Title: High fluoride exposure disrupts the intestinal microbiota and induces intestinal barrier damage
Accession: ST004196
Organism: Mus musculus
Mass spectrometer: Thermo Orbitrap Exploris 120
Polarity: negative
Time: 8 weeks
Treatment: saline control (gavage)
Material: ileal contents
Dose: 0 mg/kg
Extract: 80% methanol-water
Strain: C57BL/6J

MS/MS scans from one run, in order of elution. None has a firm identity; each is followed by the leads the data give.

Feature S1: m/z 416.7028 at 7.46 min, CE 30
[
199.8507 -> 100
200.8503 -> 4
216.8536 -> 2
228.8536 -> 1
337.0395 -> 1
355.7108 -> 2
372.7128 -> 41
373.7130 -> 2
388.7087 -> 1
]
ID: Likely inorganic or metal-containing ion.

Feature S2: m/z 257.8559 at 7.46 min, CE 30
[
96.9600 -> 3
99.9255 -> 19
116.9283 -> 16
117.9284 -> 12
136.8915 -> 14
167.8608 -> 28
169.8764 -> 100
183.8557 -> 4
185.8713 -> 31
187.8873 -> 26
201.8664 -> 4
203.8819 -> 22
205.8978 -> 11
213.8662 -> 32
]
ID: Likely inorganic or metal-containing ion.

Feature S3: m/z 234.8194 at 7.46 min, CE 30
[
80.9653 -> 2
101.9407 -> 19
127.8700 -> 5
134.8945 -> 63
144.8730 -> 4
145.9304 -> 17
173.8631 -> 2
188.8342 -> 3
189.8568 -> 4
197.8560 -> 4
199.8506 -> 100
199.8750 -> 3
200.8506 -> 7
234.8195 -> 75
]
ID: Likely inorganic or metal-containing ion.

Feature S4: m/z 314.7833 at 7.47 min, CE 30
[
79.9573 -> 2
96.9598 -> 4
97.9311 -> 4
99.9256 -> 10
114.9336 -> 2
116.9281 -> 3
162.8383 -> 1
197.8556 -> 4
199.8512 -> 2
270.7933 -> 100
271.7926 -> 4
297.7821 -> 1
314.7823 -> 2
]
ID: Likely inorganic or metal-containing ion.

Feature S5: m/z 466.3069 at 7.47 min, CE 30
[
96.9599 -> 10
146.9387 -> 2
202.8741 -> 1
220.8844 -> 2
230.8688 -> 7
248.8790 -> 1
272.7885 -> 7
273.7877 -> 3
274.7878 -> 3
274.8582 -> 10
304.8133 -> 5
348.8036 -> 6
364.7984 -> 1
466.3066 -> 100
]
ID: The ion is C27H45O4S-. The selected precursor is its M+1 isotope peak. The spectrum may be mixed.

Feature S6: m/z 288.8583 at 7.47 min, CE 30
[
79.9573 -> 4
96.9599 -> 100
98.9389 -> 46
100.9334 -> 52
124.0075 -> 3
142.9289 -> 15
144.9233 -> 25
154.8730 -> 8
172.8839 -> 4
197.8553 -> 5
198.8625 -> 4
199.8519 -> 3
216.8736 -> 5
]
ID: Likely inorganic or metal-containing ion. The spectrum may be mixed.

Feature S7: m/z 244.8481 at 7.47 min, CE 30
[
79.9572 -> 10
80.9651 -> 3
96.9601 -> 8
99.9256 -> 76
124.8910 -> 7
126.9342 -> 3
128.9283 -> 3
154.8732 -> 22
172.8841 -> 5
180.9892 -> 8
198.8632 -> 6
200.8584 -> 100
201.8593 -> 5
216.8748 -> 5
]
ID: Likely inorganic or metal-containing ion.

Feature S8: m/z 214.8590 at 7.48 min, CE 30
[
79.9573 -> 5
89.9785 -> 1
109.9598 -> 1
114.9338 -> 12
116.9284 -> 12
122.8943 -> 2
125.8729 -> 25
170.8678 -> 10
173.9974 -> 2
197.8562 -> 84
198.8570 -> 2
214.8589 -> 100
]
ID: Likely inorganic or metal-containing ion.

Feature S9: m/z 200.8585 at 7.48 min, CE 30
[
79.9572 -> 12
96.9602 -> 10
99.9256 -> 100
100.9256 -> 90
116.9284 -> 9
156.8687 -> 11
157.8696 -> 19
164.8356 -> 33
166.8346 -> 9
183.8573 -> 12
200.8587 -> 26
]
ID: Likely inorganic or metal-containing ion.

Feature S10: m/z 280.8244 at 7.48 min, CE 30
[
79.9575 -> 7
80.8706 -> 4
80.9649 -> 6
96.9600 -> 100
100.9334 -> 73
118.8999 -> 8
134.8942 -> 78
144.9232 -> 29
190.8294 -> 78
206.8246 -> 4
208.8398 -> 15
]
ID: Likely inorganic or metal-containing ion. The spectrum may be mixed.

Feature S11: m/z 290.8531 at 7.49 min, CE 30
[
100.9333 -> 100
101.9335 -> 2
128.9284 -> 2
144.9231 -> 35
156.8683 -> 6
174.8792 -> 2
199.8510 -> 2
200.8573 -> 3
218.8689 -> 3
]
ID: Likely inorganic or metal-containing ion.

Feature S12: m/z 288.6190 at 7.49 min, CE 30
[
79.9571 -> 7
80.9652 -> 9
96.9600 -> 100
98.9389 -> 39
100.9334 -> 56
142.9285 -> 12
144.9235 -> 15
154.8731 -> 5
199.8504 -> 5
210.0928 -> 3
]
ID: Likely multiply charged ion. This ion alone may not settle the call.

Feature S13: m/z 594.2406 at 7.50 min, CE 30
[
514.2826 -> 100 <C26H44NO7S- loss of SO3>
515.2870 -> 7
]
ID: C26H44NO10S2-; most likely C26H45NO10S2 as [M-H]-. No structure assigned.
Ranked candidates for C26H45NO10S2 [M-H]-: CC(CCC(=O)NCCS(=O)(=O)O)C1CCC2C3C(OS(=O)(=O)O)CC4CC(O)CCC4(C)C3CC(O)C12C: 12%; CC(CCC(=O)NCCS(=O)(=O)O)C1CCC2C3C(OS(=O)(=O)O)C(O)C4CC(O)CCC4(C)C3CCC12C: 10%; 3-Sulfocholyltaurine, CC(CCC(=O)NCCS(=O)(=O)O)C1CCC2C3C(O)CC4CC(OS(=O)(=O)O)CCC4(C)C3CC(O)C12C: 10%; something else: 68%

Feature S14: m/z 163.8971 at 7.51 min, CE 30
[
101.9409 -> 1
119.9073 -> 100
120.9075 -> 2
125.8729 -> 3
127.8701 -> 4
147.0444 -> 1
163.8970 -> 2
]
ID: Likely inorganic or metal-containing ion. This scan alone may not settle the call.

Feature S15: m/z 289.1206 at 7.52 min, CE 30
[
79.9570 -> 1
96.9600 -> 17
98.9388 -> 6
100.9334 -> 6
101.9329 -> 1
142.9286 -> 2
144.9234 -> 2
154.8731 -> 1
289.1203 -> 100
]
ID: Likely inorganic or metal-containing ion. The spectrum may be mixed.

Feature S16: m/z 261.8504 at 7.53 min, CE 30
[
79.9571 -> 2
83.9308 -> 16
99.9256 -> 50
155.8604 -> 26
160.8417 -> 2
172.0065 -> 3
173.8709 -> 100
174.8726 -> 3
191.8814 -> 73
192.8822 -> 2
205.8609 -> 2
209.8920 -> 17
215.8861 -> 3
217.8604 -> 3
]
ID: Likely inorganic or metal-containing ion.

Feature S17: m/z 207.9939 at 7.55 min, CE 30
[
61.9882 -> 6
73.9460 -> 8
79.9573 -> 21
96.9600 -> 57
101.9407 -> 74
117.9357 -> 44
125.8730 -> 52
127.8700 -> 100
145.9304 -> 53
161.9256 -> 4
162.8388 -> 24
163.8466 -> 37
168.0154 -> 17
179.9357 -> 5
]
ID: Likely inorganic or metal-containing ion. The spectrum may be mixed.

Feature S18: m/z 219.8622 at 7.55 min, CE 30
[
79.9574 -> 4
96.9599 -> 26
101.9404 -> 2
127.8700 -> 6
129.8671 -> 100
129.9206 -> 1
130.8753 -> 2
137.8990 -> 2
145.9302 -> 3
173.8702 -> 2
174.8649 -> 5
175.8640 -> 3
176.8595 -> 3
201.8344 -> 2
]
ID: Likely inorganic or metal-containing ion.

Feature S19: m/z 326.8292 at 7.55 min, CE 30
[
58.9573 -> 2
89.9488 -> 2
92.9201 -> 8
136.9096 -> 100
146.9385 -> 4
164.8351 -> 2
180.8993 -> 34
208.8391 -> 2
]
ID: Likely inorganic or metal-containing ion.

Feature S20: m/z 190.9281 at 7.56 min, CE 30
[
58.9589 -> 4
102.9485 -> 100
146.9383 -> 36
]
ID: Likely inorganic or metal-containing ion.

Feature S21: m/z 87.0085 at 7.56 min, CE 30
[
41.0032 -> 3 <C2HO- loss of CH2O2>
43.0188 -> 7 <C2H3O- loss of CO2>
43.2339 -> 2
43.2900 -> 2
49.2815 -> 2
62.7560 -> 2
87.0086 -> 100 <C3H3O3- precursor>
]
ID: The ion is C3H3O3-.

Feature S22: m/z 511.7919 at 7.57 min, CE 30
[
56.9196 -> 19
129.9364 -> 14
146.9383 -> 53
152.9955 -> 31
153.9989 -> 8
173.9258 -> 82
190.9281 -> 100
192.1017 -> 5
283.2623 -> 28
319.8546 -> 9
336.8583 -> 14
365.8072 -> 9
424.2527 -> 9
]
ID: Likely inorganic or metal-containing ion.

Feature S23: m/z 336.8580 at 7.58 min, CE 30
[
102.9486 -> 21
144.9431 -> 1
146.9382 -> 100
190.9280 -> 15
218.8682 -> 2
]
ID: Likely inorganic or metal-containing ion.

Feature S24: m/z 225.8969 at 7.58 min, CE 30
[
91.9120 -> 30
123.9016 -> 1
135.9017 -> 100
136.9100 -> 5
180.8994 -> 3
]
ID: Likely inorganic or metal-containing ion.

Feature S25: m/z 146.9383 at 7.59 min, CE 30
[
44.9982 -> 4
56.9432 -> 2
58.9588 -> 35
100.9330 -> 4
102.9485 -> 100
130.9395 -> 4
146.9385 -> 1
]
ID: Likely iron adduct ion: FeC2H3O4-.

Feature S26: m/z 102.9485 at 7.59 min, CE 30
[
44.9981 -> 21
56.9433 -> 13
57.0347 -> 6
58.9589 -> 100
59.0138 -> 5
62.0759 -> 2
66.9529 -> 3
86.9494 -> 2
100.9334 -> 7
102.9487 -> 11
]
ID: Neutral losses: CO2 to 58.9589, CH2O2 to 56.9433.

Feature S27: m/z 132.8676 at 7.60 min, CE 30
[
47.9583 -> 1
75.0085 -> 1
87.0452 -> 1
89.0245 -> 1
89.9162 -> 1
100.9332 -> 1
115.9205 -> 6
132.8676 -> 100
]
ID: Unassigned.

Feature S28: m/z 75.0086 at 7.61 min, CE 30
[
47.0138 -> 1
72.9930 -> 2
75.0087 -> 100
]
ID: The ion is C2H3O3-. This scan alone may not settle the call.

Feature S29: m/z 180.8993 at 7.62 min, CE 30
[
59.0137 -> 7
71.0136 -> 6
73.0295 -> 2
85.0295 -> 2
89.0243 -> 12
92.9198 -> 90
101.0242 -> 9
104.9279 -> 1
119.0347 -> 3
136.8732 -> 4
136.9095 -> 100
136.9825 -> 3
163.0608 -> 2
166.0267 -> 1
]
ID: Likely inorganic or metal-containing ion.
